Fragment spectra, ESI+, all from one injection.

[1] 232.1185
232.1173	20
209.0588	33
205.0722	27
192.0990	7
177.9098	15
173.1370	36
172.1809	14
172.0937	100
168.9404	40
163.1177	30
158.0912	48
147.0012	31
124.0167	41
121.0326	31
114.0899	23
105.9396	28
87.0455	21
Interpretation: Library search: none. Formula: undetermined. Elutes at 5.0 min.

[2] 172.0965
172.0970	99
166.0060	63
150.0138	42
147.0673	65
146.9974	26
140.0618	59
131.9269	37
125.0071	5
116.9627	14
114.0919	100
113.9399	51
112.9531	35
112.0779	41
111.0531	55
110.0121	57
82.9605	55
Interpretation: Best ion formula, uncertain: C8H14NO3+. This scan alone may not settle the call. Some main peaks are unassigned, so the spectrum may be mixed. Elutes at 4.1 min.

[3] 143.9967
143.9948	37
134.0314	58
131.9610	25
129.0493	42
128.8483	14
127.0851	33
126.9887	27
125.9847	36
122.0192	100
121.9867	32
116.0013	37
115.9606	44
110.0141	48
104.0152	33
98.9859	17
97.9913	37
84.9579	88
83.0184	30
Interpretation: Likely inorganic or metal-containing ion. This scan alone may not settle the call. Estimated probability 0.52. Elutes at 3.8 min.

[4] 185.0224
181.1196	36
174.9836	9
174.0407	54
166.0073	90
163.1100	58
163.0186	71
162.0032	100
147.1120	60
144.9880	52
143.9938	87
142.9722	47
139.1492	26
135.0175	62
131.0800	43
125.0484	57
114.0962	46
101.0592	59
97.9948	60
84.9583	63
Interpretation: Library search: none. Formula: undetermined. Elutes at 4.7 min.

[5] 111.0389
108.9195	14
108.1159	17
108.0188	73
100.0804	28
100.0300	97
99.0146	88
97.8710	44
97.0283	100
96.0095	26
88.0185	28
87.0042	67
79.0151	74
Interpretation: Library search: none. Formula: undetermined. Elutes at 4.8 min.

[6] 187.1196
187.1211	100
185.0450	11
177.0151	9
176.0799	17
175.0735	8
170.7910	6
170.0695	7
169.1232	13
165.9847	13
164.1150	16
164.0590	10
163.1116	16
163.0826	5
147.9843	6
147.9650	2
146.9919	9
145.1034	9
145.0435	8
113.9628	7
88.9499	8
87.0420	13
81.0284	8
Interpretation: Best ion formula, uncertain: C10H16N2Na+. This ion alone may not settle the call. Elutes at 4.5 min.

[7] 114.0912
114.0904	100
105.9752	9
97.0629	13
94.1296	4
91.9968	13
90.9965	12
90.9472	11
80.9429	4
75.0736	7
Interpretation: Best ion formula, uncertain: C6H12NO+. Elutes at 3.5 min.

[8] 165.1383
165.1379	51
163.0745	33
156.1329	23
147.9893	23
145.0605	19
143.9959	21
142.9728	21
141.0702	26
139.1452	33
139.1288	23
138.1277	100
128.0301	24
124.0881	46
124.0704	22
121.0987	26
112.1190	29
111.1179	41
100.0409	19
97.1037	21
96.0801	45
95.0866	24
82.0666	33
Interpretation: Best ion formula, uncertain: C10H17N2+. This scan alone may not settle the call. Some main peaks are unassigned, so the spectrum may be mixed. Elutes at 4.4 min.

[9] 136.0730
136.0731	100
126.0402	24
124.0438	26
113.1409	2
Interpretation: Composition C6H11NNaO+; not identified further. This scan alone may not settle the call. Elutes at 4.4 min.

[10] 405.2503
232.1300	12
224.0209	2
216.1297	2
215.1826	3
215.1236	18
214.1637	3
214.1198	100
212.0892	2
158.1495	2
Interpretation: Composition C20H37O8+; not identified further. This scan alone may not settle the call. Estimated probability 0.94. Elutes at 4.4 min.

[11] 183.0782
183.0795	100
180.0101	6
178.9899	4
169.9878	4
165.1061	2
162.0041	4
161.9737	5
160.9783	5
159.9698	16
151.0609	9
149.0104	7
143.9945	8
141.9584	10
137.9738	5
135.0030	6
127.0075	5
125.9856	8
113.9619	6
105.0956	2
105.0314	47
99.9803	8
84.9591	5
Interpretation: Best ion formula, uncertain: C6H16O4P+. This spectrum alone may not be enough to confirm it. Elutes at 5.2 min.

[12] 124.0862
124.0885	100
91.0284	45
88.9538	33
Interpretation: Best ion formula, uncertain: C6H10N3+. This scan alone may not settle the call. Elutes at 4.3 min.

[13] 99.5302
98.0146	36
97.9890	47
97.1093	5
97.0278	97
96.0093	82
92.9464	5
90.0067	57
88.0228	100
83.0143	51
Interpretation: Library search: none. Formula: undetermined. Elutes at 4.9 min.

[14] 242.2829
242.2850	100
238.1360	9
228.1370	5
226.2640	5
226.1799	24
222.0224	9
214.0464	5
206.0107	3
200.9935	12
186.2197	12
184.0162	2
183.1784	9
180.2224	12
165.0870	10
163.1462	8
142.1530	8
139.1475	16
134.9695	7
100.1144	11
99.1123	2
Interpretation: Composition C16H36N+; not identified further. This scan alone may not settle the call. Elutes at 4.3 min.

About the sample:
Source: Homo sapiens
MS platform: maXis
Preparation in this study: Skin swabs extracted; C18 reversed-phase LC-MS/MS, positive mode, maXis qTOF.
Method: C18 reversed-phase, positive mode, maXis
Material: skin swab
Title: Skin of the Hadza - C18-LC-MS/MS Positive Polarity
